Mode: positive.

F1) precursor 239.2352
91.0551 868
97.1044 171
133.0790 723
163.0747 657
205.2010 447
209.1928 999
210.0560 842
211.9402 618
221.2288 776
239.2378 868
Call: Ion formula probably C16H31O+. A better scan would help confirm this. Observed at 57 s.

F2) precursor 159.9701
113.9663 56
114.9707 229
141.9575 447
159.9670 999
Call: Reads as inorganic or metal-containing ion. A better scan would help confirm this. (p = 0.58). Observed at 62 s.

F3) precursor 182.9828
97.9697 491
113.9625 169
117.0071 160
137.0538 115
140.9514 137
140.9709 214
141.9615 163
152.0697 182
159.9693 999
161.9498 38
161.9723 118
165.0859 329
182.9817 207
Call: Reads as inorganic or metal-containing ion. A better scan would help confirm this. (p = 0.56). Observed at 52 s.

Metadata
Instrument: maXis
Preparation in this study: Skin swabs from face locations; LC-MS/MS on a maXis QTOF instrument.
Run details: run type: pooled QC
Title: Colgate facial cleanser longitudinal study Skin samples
Keywords: Facial cleanser, skin, temporal
